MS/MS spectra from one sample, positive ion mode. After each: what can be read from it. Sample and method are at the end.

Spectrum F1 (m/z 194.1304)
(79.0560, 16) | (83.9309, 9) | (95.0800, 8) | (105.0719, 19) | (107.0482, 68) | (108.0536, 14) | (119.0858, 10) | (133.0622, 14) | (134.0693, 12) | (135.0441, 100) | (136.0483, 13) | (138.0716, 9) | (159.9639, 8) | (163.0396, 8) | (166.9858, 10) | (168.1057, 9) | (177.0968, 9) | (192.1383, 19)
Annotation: The ion is C10H16N3O+. This scan alone may not settle the call. Eluted at 11.5 min.

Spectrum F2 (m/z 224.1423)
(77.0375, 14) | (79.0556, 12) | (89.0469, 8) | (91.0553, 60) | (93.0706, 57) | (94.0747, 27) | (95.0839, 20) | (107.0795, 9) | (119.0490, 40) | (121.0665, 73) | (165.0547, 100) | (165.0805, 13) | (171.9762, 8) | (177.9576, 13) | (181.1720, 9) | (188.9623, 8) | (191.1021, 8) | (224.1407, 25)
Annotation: By mass alone: 93.0706 C7H9+, 79.0556 C6H7+. Ranked ion formulas (unconfirmed): C11H18N3O2+ (score 0.18, explains 68%). Eluted at 10.7 min.

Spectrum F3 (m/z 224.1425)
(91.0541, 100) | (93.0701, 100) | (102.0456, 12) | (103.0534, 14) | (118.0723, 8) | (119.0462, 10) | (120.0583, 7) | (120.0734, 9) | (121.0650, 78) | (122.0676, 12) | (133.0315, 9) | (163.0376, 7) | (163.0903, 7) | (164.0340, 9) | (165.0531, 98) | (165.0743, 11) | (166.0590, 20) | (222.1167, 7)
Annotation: Ranked ion formulas (unconfirmed): C11H18N3O2+ (score 0.12, explains 65%). Eluted at 10.5 min.

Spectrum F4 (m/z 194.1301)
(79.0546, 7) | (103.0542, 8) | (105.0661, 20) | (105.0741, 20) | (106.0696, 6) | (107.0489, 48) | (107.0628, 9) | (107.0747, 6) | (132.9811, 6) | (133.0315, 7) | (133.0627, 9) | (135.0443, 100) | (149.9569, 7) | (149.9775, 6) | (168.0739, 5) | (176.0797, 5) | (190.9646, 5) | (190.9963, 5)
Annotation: Ion formula probably C10H16N3O+. This scan alone may not settle the call. Some main peaks are unassigned, so the spectrum may be mixed. Eluted at 11.3 min.

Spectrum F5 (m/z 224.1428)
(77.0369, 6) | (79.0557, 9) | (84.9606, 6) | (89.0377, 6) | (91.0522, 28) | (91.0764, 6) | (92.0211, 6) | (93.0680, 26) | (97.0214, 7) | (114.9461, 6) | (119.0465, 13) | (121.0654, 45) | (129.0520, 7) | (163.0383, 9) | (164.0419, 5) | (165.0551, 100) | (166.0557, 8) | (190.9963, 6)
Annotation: By mass alone: 91.0764 C4H11O2+, 79.0557 C6H7+. Eluted at 11.6 min.

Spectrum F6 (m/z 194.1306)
(79.0546, 7) <C6H7+> | (90.0449, 8) | (105.0691, 34) <C8H9+ (C2H7N3O lost)> | (105.0834, 7) | (107.0483, 56) <C7H7O+ (C3H9N3 lost)> | (107.0566, 8) | (117.9376, 7) | (133.0635, 21) | (133.0739, 8) | (134.0859, 7) | (134.9879, 8) | (135.0436, 100) | (140.9520, 9) | (165.0158, 8) | (167.9707, 8) | (192.1277, 8) | (192.1404, 7) | (194.1338, 9)
Annotation: The ion is C10H16N3O+. This scan alone may not settle the call. Eluted at 10.7 min.
Ranked candidates for C10H15N3O [M+H]+: Guanoxyfen, N=C(N)NCCCOc1ccccc1 (39%); N-[2-(1H-imidazol-5-yl)ethyl]-3-methylbut-2-enamide, CC(C)=CC(=O)NCCc1cnc[nH]1 (9%); N-(4-aminobutyl)pyridine-2-carboxamide, NCCCCNC(=O)c1ccccn1 (3%); something else (49%)

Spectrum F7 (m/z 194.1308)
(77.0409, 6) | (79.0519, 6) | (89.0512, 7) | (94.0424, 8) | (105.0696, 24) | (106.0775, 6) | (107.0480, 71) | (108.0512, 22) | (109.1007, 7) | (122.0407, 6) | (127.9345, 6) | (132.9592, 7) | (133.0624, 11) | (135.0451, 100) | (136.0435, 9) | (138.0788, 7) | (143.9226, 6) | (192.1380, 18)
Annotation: The ion is C10H16N3O+. This scan alone may not settle the call. Some main peaks are unassigned, so the spectrum may be mixed. Eluted at 11.2 min.

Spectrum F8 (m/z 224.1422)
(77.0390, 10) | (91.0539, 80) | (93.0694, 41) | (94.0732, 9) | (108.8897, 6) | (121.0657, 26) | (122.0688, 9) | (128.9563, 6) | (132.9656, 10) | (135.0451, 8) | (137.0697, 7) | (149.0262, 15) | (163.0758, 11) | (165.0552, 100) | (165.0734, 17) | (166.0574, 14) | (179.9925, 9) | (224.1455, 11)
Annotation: Ranked ion formulas (unconfirmed): C11H18N3O2+ (score 0.23, explains 57%). Eluted at 11.5 min.

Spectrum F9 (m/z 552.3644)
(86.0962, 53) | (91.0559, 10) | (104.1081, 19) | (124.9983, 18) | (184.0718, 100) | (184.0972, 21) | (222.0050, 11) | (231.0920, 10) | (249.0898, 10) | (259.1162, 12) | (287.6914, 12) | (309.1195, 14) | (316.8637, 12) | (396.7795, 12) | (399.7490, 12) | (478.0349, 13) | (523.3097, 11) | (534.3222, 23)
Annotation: By mass alone: 104.1081 C5H14NO+, 86.0962 C5H12N+. Often a marker: 104.1081 (choline); isomers are possible. Eluted at 11.3 min.

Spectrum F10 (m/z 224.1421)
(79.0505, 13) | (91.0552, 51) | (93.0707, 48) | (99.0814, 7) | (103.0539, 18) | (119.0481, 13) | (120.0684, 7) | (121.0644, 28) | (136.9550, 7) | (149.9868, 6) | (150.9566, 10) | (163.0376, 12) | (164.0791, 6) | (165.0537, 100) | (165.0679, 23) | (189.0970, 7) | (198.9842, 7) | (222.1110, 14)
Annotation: Neutral losses: C3H9N to 165.0679. By mass alone: 93.0707 C7H9+. Ranked ion formulas (unconfirmed): C11H18N3O2+ (score 0.28, explains 64%). Eluted at 11.1 min.

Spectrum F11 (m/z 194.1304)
(79.0552, 12) <C6H7+> | (79.0669, 6) | (91.0544, 6) <C7H7+> | (105.0700, 17) <C8H9+ (C2H7N3O lost)> | (107.0495, 100) <C7H7O+ (C3H9N3 lost)> | (107.9477, 7) | (109.0463, 8) | (117.9459, 6) | (133.0663, 51) <C9H9O+ (CH7N3 lost)> | (135.0431, 84) | (135.0840, 6) | (136.0510, 21) <C6H6N3O+ (C4H10 lost)> | (149.9644, 6) | (175.0351, 9) | (176.0696, 8) | (177.0928, 7) | (188.9833, 6) | (190.9582, 7)
Annotation: Ion formula probably C10H16N3O+. Eluted at 11.4 min.

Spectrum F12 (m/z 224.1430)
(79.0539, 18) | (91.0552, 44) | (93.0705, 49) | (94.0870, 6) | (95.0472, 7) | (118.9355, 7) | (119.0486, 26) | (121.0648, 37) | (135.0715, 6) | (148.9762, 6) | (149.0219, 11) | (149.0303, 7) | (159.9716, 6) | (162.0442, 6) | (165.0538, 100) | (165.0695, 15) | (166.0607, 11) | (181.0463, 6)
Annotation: Neutral losses: C3H9N to 165.0695. By mass alone: 93.0705 C7H9+. Eluted at 11.0 min.

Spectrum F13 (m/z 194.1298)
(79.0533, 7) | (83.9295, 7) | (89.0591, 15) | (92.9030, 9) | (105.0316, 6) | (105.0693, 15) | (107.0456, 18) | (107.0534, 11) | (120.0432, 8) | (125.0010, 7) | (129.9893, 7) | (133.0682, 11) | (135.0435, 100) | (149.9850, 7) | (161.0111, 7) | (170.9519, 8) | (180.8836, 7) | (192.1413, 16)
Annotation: The ion is C10H16N3O+. This scan alone may not settle the call. Eluted at 11.0 min.

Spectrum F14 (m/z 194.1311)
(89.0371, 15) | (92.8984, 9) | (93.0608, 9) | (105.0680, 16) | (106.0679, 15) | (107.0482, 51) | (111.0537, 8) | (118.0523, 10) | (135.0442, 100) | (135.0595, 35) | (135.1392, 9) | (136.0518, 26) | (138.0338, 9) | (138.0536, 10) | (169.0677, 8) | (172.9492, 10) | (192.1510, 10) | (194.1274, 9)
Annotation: The ion is C10H16N3O+. This scan alone may not settle the call. Eluted at 10.9 min.

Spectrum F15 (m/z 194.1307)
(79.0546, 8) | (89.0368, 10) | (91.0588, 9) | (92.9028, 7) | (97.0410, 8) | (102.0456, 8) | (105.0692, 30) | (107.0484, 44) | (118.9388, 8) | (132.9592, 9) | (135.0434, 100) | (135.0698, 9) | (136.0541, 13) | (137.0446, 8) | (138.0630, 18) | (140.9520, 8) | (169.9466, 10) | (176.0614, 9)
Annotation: The ion is C10H16N3O+. This scan alone may not settle the call. Eluted at 11.3 min.

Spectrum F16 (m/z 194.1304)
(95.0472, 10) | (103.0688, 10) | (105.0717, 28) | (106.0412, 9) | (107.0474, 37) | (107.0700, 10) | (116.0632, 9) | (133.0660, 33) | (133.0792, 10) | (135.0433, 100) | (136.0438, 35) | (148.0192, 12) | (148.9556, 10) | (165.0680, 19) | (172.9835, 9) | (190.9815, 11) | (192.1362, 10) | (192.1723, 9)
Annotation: The ion is C10H16N3O+. This scan alone may not settle the call. Eluted at 11.0 min.

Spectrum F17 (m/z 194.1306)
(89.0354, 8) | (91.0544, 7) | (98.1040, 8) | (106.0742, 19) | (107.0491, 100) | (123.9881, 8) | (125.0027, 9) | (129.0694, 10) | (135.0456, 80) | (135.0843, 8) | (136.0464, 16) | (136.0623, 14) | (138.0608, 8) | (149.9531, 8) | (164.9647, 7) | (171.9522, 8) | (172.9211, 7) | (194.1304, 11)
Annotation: The ion is C10H16N3O+. This scan alone may not settle the call. Eluted at 11.4 min.

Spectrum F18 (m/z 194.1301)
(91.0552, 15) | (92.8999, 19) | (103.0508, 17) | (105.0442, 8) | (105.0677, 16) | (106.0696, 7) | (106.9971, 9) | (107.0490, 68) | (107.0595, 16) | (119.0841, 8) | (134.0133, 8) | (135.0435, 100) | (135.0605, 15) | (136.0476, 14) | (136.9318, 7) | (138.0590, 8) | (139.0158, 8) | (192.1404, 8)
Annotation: The ion is C10H16N3O+. This scan alone may not settle the call. Eluted at 11.6 min.

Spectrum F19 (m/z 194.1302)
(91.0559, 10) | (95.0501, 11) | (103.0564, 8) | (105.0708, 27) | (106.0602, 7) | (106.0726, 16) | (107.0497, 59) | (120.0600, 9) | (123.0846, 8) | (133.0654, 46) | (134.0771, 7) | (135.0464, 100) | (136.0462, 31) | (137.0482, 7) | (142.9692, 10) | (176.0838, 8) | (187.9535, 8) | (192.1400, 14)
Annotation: The ion is C10H16N3O+. This scan alone may not settle the call. Some main peaks are unassigned, so the spectrum may be mixed. Eluted at 10.5 min.

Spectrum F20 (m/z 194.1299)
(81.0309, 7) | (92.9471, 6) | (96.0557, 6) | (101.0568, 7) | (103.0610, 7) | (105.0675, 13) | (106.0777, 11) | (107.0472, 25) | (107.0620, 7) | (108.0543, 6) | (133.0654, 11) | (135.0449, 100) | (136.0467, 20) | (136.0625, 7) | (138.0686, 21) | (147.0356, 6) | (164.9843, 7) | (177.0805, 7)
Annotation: The ion is C10H16N3O+. This scan alone may not settle the call. Some main peaks are unassigned, so the spectrum may be mixed. Eluted at 10.8 min.

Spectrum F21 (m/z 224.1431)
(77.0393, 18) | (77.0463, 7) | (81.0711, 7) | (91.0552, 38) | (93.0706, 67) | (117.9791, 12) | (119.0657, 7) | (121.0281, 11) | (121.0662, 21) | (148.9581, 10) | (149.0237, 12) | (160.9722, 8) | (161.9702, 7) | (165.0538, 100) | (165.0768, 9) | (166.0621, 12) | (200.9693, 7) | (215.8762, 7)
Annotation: By mass alone: 93.0706 C7H9+, 81.0711 C6H9+. Eluted at 11.4 min.

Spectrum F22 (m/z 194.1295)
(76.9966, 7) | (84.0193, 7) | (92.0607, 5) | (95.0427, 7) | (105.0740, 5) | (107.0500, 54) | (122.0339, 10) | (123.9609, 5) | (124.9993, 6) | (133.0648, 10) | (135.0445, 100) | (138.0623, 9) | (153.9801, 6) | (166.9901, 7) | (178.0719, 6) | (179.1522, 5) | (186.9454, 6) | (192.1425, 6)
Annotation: Ion formula probably C10H16N3O+. This scan alone may not settle the call. Eluted at 10.5 min.

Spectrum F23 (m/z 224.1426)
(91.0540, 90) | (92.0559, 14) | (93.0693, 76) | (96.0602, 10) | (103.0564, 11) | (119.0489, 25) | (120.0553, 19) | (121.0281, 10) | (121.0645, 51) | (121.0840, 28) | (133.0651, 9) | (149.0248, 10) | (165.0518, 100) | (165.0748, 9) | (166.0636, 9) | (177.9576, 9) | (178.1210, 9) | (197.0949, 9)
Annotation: Ranked ion formulas (unconfirmed): C11H18N3O2+ (score 0.12, explains 66%). Eluted at 11.3 min.

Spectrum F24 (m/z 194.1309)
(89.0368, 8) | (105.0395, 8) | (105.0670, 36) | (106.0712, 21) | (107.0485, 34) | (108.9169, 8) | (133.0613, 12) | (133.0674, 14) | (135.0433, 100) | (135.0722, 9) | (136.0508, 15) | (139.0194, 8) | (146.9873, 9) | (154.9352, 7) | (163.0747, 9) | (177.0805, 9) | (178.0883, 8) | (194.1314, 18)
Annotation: The ion is C10H16N3O+. This scan alone may not settle the call. Eluted at 11.1 min.

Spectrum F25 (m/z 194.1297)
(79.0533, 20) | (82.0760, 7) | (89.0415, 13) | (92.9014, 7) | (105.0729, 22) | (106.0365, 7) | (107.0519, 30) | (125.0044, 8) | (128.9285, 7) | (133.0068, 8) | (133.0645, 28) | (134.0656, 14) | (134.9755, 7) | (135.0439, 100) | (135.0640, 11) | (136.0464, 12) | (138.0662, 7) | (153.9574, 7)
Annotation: The ion is C10H16N3O+. This scan alone may not settle the call. Eluted at 11.5 min.
